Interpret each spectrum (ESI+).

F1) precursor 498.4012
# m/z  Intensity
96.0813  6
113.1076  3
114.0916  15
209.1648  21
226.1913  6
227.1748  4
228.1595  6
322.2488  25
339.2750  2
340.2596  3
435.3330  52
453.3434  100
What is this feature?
Mass differences fit C2H7N to 453.3434. Fragments with one fitting formula: 114.0916 C6H12NO+, 96.0813 C6H10N+. Retention time: 4.4 min.

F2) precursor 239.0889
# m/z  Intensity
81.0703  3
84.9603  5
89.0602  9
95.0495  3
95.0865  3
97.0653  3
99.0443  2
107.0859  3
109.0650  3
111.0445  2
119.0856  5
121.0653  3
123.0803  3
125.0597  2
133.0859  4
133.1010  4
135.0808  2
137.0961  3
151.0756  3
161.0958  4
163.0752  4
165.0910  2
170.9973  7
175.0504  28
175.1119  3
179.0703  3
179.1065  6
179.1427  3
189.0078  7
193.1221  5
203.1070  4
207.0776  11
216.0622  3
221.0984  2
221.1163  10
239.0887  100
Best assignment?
The ion is C10H16NaO5+. Another ion of the same compound would help confirm this. Retention time: 4.4 min.

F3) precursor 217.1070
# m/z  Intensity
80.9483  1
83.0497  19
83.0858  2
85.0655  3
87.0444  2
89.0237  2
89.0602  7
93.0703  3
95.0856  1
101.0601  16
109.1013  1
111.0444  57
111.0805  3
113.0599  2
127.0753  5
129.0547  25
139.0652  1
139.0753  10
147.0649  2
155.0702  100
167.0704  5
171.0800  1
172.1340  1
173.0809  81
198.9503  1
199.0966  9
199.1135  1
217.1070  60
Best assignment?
Tentatively Lactone G (AA-DEG), O=C1CCCCC(=O)OCCOCCO1 (C10H16O5, [M+H]+). (p = 0.62). Retention time: 4.4 min.
Assigned peaks: m/z 217.1070 precursor; m/z 199.0966 C10H15O4+; m/z 173.0809 C8H13O4+; m/z 167.0704 C9H11O3+; m/z 155.0702 C8H11O3+; m/z 139.0753 C8H11O2+; m/z 129.0547 C6H9O3+; m/z 127.0753 C7H11O2+; m/z 111.0444 C6H7O2+; m/z 101.0601 C5H9O2+; m/z 89.0602 C4H9O2+; m/z 83.0497 C5H7O+
Possible structures for C10H16O5 [M+H]+ (probability): Lactone G (AA-DEG), O=C1CCCCC(=O)OCCOCCO1 0.62; other 0.38

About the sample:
Source given for the study: environmental samples
Instrument: Q Exactive
Study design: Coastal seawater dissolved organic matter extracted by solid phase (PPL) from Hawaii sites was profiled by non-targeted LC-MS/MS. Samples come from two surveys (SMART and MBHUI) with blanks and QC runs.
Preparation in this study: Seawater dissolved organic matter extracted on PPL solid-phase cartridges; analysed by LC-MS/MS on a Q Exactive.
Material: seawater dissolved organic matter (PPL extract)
Setting: coastal survey (MBHUI)
Extract: PPL solid phase extraction
Title: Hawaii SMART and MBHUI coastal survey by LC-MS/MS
Tags: DOM, Hawaii, Non-targeted LC-MS/MS
